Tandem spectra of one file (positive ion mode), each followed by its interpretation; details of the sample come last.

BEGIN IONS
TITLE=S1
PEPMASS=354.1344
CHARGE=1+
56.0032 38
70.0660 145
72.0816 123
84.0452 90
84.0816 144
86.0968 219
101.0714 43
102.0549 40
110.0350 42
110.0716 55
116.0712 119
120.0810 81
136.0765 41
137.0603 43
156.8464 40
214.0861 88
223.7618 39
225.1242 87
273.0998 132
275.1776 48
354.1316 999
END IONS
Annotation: Low-mass fragments fit 137.0603 C8H9O2+, 136.0765 C8H10NO+, 120.0810 C8H10N+, 116.0712 C5H10NO2+, 110.0716 C5H8N3+, 110.0350 C4H4N3O+, 102.0549 C4H8NO2+, 101.0714 C4H9N2O+, 86.0968 C5H12N+. Possible markers: 136.0765 (tyrosine immonium), 120.0810 (phenylalanine immonium), 110.0716 (histidine immonium). Elutes at 137 s.

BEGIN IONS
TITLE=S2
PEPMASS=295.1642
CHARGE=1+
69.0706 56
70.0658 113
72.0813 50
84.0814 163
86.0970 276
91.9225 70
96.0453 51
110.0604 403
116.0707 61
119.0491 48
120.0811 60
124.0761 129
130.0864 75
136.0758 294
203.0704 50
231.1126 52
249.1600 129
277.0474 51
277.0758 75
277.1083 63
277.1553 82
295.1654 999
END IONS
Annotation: Ion formula probably C15H23N2O4+. This scan alone may not settle the call. Estimated probability 0.72. Elutes at 139 s.
Fragment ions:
- 69.0706: C5H9+
- 70.0658: C4H8N+
- 72.0813: C4H10N+
- 84.0814: C5H10N+
- 86.0970: C5H12N+
- 96.0453: C5H6NO+
- 110.0604: C6H8NO+
- 116.0707: C5H10NO2+
- 119.0491: C8H7O+
- 120.0811: C8H10N+
- 124.0761: C7H10NO+
- 130.0864: C6H12NO2+
- 136.0758: C8H10NO+
- 203.0704: C12H11O3+ loss of C3H12N2O
- 231.1126: C13H15N2O2+ loss of C2H8O2
- 249.1600: C14H21N2O2+ loss of CH2O2
- 277.1553: C15H21N2O3+ loss of H2O
- 295.1654: C15H23N2O4+ precursor

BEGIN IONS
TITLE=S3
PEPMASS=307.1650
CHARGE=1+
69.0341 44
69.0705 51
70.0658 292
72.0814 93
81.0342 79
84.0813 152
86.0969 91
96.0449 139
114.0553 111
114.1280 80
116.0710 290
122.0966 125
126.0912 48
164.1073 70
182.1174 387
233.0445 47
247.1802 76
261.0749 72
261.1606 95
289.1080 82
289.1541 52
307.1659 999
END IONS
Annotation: Composition C16H23N2O4+; not identified further. Class: Carboxylic acids and derivatives. This scan alone may not settle the call. Estimated probability 0.90. Elutes at 144 s.
Fragment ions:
- 69.0341: C4H5O+
- 69.0705: C5H9+
- 70.0658: C4H8N+
- 72.0814: C4H10N+
- 81.0342: C5H5O+
- 84.0813: C5H10N+
- 86.0969: C5H12N+
- 96.0449: C5H6NO+
- 114.0553: C5H8NO2+
- 114.1280: C7H16N+
- 116.0710: C5H10NO2+
- 122.0966: C8H12N+
- 126.0912: C7H12NO+
- 164.1073: C10H14NO+
- 182.1174: C10H16NO2+
- 261.1606: C15H21N2O2+ loss of CH2O2
- 289.1541: C16H21N2O3+ loss of H2O
- 307.1659: C16H23N2O4+ precursor

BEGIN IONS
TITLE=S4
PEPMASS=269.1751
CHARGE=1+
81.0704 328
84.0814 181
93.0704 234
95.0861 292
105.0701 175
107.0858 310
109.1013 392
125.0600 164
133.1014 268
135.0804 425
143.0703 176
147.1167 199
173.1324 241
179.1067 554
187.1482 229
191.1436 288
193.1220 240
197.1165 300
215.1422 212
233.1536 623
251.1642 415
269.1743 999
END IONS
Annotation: Losses from the precursor: H2O to 251.1642, 2 H2O to 233.1536. Low-mass fragments fit 147.1167 C11H15+, 143.0703 C7H11O3+, 135.0804 C9H11O+, 133.1014 C10H13+, 125.0600 C7H9O2+, 109.1013 C8H13+, 107.0858 C8H11+, 105.0701 C8H9+, 95.0861 C7H11+, 93.0704 C7H9+, 84.0814 C5H10N+, 81.0704 C6H9+. Possible markers: 84.0814 (lysine or pipecolate immonium). Elutes at 156 s.

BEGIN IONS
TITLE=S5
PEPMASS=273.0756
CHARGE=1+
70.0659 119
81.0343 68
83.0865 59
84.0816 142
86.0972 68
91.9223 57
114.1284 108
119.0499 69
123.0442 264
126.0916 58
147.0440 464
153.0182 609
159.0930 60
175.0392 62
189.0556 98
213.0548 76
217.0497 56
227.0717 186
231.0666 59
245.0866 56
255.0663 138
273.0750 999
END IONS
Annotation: Losses from the precursor: H2O to 255.0663, CH2O2 to 227.0717, C2H4O2 to 213.0548. Low-mass fragments fit 126.0916 C7H12NO+, 123.0442 C7H7O2+, 86.0972 C5H12N+. Elutes at 161 s.

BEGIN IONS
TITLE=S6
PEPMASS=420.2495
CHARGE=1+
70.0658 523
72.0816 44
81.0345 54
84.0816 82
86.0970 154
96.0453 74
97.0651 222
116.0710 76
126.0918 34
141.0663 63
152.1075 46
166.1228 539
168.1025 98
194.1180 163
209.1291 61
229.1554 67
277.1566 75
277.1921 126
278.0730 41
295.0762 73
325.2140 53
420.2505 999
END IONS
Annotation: Ion formula probably C22H34N3O5+. Estimated probability 0.75. Elutes at 176 s.
Fragment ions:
- 70.0658: C4H8N+
- 72.0816: C4H10N+
- 81.0345: C5H5O+
- 84.0816: C5H10N+
- 86.0970: C5H12N+
- 96.0453: C5H6NO+
- 97.0651: C6H9O+
- 116.0710: C5H10NO2+
- 126.0918: C7H12NO+
- 141.0663: C6H9N2O2+
- 152.1075: C9H14NO+
- 166.1228: C10H16NO+
- 168.1025: C9H14NO2+
- 194.1180: C11H16NO2+
- 209.1291: C11H17N2O2+
- 229.1554: C11H21N2O3+
- 277.1921: C16H25N2O2+
- 325.2140: C17H29N2O4+ loss of C5H5NO
- 420.2505: C22H34N3O5+ precursor

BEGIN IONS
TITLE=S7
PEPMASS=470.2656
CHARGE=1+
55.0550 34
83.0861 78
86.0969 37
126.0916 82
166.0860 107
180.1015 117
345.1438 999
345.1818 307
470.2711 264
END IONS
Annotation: Low-mass fragments fit 126.0916 C7H12NO+, 83.0861 C6H11+. Elutes at 209 s.

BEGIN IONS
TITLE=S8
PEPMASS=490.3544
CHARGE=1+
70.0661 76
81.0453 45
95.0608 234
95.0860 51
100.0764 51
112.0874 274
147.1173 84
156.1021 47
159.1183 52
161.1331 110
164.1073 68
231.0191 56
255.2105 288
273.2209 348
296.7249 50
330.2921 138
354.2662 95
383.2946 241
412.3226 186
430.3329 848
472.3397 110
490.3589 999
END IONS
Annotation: Low-mass fragments fit 164.1073 C10H14NO+, 161.1331 C12H17+, 156.1021 C8H14NO2+, 147.1173 C11H15+, 112.0874 C5H10N3+, 100.0764 C5H10NO+, 95.0860 C7H11+, 95.0608 C5H7N2+, 81.0453 C4H5N2+. Elutes at 244 s.

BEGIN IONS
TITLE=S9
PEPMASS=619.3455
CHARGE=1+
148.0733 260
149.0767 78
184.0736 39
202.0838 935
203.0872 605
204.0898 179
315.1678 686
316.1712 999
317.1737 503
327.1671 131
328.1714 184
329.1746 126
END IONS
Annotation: Likely Stercobilinogen, CCC1C(=O)NC(Cc2[nH]c(Cc3[nH]c(CC4NC(=O)C(C)C4CC)c(C)c3CCC(=O)O)c(CCC(=O)O)c2C)C1C (C33H48N4O6, [M+Na]+). Estimated probability 0.73. Elutes at 266 s.
Fragment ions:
- 148.0733: C7H11NNaO+
- 202.0838: C10H13NNaO2+
- 316.1712: C22H22NO+
- 327.1671: C14H23N4O5+
- 328.1714: C23H22NO+
Possible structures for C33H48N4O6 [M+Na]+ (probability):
- Stercobilinogen, CCC1C(=O)NC(Cc2[nH]c(Cc3[nH]c(CC4NC(=O)C(C)C4CC)c(C)c3CCC(=O)O)c(CCC(=O)O)c2C)C1C 73%
- other 27%

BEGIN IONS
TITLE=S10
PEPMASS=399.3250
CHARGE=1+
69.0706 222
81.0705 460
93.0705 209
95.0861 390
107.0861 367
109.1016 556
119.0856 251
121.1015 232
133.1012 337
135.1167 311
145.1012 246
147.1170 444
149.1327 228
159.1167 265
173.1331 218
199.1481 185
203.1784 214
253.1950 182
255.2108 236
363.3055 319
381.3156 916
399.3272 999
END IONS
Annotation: Losses from the precursor: H2O to 381.3156, 2 H2O to 363.3055. Low-mass fragments fit 173.1331 C13H17+, 159.1167 C12H15+, 149.1327 C11H17+, 147.1170 C11H15+, 145.1012 C11H13+, 135.1167 C10H15+, 133.1012 C10H13+, 121.1015 C9H13+, 119.0856 C9H11+, 109.1016 C8H13+, 107.0861 C8H11+, 95.0861 C7H11+, 93.0705 C7H9+, 81.0705 C6H9+, 69.0706 C5H9+. Elutes at 275 s.

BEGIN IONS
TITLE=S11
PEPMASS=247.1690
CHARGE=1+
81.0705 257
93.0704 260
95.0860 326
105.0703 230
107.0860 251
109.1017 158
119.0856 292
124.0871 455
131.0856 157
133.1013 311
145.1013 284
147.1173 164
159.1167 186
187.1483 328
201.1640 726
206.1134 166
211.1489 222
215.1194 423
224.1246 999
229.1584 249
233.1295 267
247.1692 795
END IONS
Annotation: Composition C16H23O2+; not identified further. Estimated probability 0.98. Elutes at 276 s.
Fragment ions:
- 81.0705: C6H9+
- 93.0704: C7H9+
- 95.0860: C7H11+
- 105.0703: C8H9+
- 107.0860: C8H11+
- 109.1017: C8H13+
- 119.0856: C9H11+
- 131.0856: C10H11+
- 133.1013: C10H13+
- 145.1013: C11H13+
- 147.1173: C11H15+
- 159.1167: C12H15+ loss of C4H8O2
- 187.1483: C14H19+ loss of C2H4O2
- 201.1640: C15H21+ loss of CH2O2
- 211.1489: C16H19+ loss of 2 H2O
- 229.1584: C16H21O+ loss of H2O
- 247.1692: C16H23O2+ precursor

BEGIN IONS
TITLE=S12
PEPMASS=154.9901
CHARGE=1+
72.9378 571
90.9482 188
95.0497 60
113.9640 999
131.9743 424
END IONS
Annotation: Reads as inorganic or metal-containing ion. Estimated probability 0.80. Elutes at 308 s.

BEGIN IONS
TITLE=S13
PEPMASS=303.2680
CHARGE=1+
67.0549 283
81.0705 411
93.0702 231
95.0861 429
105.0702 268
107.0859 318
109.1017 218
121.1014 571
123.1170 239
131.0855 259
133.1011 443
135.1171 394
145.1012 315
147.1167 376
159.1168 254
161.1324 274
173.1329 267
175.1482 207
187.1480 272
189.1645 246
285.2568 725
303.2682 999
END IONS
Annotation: Composition C21H35O+; not identified further. Estimated probability 1.00. Elutes at 346 s.
Fragment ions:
- 67.0549: C5H7+
- 81.0705: C6H9+
- 93.0702: C7H9+
- 95.0861: C7H11+
- 105.0702: C8H9+
- 107.0859: C8H11+
- 109.1017: C8H13+
- 121.1014: C9H13+
- 123.1170: C9H15+
- 131.0855: C10H11+
- 133.1011: C10H13+
- 135.1171: C10H15+
- 145.1012: C11H13+
- 147.1167: C11H15+
- 159.1168: C12H15+
- 161.1324: C12H17+
- 173.1329: C13H17+
- 175.1482: C13H19+
- 187.1480: C14H19+
- 189.1645: C14H21+
- 303.2682: C21H35O+ precursor

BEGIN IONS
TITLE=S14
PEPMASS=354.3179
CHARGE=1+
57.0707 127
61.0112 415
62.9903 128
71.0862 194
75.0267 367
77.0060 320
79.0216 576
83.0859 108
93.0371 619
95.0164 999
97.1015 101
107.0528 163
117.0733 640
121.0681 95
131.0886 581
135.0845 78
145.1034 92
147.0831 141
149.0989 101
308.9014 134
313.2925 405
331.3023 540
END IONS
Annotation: Low-mass fragments fit 97.1015 C7H13+, 83.0859 C6H11+, 71.0862 C5H11+. Elutes at 363 s.

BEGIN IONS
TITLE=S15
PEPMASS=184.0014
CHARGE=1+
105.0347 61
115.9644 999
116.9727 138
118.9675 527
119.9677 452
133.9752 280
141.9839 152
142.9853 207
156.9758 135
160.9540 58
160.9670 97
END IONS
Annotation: Reads as inorganic or metal-containing ion. Estimated probability 0.80. Elutes at 369 s.

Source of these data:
Species: Homo sapiens
MS platform: Q Exactive
Method: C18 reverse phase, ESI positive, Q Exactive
Treatment: anti-inflammatory diet
Extract: methanol-water (1:1)
Clinical group: rheumatoid arthritis
Time: visit T1
Material: feces
Dataset: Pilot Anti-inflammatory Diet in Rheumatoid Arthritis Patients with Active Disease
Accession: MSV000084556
